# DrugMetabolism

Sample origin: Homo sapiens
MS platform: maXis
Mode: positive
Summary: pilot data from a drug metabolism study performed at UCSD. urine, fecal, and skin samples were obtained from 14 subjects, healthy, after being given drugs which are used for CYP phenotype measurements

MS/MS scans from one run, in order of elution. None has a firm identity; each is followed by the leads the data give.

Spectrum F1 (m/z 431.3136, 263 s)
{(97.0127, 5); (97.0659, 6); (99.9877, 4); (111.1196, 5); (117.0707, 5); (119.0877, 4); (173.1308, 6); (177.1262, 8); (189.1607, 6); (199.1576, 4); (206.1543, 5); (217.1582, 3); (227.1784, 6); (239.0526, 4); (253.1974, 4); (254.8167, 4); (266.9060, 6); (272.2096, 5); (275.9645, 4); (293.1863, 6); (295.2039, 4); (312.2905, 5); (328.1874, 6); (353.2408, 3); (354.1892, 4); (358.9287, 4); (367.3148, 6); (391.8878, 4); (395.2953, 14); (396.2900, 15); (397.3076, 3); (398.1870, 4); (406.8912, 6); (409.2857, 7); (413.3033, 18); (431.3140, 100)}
Best ion formula, uncertain: C27H43O4+.

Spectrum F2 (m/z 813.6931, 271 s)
{(135.9682, 13); (184.0740, 100); (351.1414, 9); (358.0442, 9); (397.1591, 14); (411.1450, 9); (494.1954, 10); (550.8276, 7); (579.1089, 8); (583.0812, 9); (583.2529, 7); (605.6531, 11) C42H85O+; (630.6805, 9); (639.0270, 6); (649.6140, 8); (651.7784, 18); (657.9832, 7); (660.7512, 9); (672.0594, 6); (677.9772, 6); (684.1598, 9); (697.8864, 6); (710.5724, 10); (714.1332, 14); (721.0849, 6); (721.7996, 10); (726.6329, 7); (749.0143, 13); (756.0490, 9); (762.9035, 7); (763.5500, 19); (780.7396, 5); (813.6859, 35) C47H94N2O6P+ (precursor)}
C47H94N2O6P+; most likely C47H93N2O6P as [M+H]+. No structure assigned. Likely class: Sphingolipids. This scan alone may not settle the call. Estimated probability 0.82.

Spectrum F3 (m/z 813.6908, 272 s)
{(184.0708, 100) C5H15NO4P+; (185.0757, 30); (203.9927, 10); (226.9490, 10); (390.8073, 9); (430.1512, 11); (444.8061, 13); (516.9674, 7); (523.7134, 8); (563.1139, 8); (574.5621, 6); (582.7305, 7); (589.5569, 7); (590.5093, 10); (627.5884, 5); (631.1552, 6); (631.6392, 6) C43H83O2+; (647.0532, 5); (658.9966, 6); (692.0560, 6); (709.8580, 9); (743.9973, 7); (772.9366, 7); (794.9988, 9); (809.6422, 7); (810.6140, 8); (811.4898, 7)}
C47H94N2O6P+; most likely C47H93N2O6P as [M+H]+. No structure assigned. Likely class: Sphingolipids. This scan alone may not settle the call. Estimated probability 0.87.

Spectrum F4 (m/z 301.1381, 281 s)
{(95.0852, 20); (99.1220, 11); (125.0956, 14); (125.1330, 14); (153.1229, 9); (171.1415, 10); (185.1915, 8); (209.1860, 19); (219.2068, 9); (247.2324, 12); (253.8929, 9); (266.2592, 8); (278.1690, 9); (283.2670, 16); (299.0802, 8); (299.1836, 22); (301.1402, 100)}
Best ion formula, uncertain: C16H22NaO4+. This scan alone may not settle the call.

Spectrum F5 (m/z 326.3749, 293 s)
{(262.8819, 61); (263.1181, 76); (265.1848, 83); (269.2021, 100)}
Best ion formula, uncertain: C22H48N+. This scan alone may not settle the call.

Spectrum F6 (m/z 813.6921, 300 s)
{(184.0723, 100) C5H15NO4P+; (185.0779, 4); (813.6910, 28)}
C47H94N2O6P+; most likely C47H93N2O6P as [M+H]+. No structure assigned. Likely class: Sphingolipids. This scan alone may not settle the call. Estimated probability 0.89.

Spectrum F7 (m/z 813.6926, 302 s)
{(184.0719, 100) C5H15NO4P+; (813.6848, 34) C47H94N2O6P+ (precursor)}
C47H94N2O6P+; most likely C47H93N2O6P as [M+H]+. No structure assigned. Likely class: Sphingolipids. This scan alone may not settle the call. Estimated probability 0.88.

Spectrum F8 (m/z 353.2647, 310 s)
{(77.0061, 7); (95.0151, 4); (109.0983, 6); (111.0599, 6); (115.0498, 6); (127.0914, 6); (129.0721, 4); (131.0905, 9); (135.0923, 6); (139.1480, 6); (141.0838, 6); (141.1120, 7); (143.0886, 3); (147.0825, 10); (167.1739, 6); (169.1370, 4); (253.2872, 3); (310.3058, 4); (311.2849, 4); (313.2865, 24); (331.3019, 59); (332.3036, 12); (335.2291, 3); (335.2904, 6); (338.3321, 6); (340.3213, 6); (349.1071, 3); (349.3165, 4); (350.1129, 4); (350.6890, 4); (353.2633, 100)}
Best ion formula, uncertain: C19H38NaO4+. Another ion of the same compound would help confirm this.

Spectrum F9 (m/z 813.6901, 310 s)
{(184.0719, 100) C5H15NO4P+; (813.6924, 30)}
Probably SM 42:2;O2, C47H93N2O6P, as [M+H]+. This scan alone may not settle the call. Estimated probability 0.87.

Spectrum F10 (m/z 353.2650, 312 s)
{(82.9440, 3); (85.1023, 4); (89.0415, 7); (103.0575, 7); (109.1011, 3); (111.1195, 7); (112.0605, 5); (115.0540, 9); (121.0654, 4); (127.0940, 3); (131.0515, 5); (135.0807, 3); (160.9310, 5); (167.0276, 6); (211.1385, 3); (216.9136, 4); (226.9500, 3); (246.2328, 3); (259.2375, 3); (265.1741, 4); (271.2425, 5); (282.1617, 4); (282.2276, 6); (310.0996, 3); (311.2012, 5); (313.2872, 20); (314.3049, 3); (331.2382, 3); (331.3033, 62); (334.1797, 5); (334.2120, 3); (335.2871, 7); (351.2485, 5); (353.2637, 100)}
Best ion formula, uncertain: C19H38NaO4+. Another ion of the same compound would help confirm this.

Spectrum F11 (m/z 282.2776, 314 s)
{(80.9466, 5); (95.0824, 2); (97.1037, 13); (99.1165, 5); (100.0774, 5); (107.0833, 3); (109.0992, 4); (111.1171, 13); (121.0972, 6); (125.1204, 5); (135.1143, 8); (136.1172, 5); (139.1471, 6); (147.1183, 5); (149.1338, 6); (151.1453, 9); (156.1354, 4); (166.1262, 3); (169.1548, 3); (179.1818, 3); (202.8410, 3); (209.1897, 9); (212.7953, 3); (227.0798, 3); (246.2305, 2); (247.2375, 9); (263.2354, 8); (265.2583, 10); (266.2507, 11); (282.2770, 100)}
C18H36NO+; most likely C18H35NO as [M+H]+. No structure assigned.

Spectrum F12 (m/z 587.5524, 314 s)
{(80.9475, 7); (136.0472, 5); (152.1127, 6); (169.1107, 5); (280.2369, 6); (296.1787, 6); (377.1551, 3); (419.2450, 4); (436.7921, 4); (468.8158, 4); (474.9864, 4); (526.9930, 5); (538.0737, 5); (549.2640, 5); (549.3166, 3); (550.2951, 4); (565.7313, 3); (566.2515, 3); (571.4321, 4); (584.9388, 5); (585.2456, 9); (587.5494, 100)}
Best ion formula, uncertain: C36H72N2NaO2+. Another ion of the same compound would help confirm this.

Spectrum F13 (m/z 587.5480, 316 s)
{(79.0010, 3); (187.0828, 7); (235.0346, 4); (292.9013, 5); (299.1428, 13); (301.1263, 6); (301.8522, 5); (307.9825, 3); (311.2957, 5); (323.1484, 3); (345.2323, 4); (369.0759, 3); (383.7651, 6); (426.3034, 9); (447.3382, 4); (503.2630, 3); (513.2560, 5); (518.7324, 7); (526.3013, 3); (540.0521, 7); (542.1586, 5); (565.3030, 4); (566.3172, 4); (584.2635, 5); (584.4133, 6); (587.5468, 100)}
The ion is C36H72N2NaO2+. Another ion of the same compound would help confirm this.

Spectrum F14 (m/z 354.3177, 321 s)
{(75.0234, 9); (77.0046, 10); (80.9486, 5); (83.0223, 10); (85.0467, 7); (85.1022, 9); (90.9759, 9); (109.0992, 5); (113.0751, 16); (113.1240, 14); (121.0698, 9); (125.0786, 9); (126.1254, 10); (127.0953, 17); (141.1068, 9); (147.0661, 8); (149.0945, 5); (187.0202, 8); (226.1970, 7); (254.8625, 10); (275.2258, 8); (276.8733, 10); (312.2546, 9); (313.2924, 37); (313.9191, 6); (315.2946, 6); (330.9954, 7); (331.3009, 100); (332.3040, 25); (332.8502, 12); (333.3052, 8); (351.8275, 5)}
By mass alone: 85.1022 C6H13+, 83.0223 C3H3N2O+.

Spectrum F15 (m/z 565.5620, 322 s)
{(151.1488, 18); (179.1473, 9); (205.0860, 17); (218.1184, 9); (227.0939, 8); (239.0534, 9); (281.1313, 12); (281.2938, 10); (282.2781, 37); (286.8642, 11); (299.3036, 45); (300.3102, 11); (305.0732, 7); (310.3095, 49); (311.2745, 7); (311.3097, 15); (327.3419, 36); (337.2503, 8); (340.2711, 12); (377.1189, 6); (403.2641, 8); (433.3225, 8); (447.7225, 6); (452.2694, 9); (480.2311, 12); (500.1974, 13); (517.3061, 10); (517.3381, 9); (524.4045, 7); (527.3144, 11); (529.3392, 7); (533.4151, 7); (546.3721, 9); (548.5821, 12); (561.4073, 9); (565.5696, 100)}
The ion is C36H73N2O2+. This scan alone may not settle the call.

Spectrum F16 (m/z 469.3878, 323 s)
{(80.9463, 11); (85.0285, 11) C4H5O2+; (103.0412, 18); (107.0855, 11) C8H11+; (125.0952, 20) C8H13O+; (127.1360, 11); (151.1094, 13) C10H15O+; (151.1463, 16) C11H19+; (167.1429, 13) C11H19O+; (175.0942, 14) C8H15O4+; (175.1446, 14); (181.1669, 11); (191.1810, 15); (193.0752, 11); (195.1355, 12) C12H19O2+; (207.1703, 15); (227.2319, 12); (235.1740, 11); (263.2094, 13); (263.2448, 17); (283.1189, 12); (287.2787, 20); (291.2294, 19); (297.2761, 11) C19H37O2+; (306.2609, 14); (309.2343, 21); (317.2461, 11); (337.3070, 17) C22H41O2+; (349.3406, 23); (387.3710, 12); (405.3701, 32) C27H49O2+; (415.2921, 11); (415.3574, 89) C28H47O2+; (417.3664, 12); (433.3655, 100) C28H49O3+; (451.3775, 23) C28H51O4+}
Best ion formula, uncertain: C28H53O5+. Estimated probability 0.67.
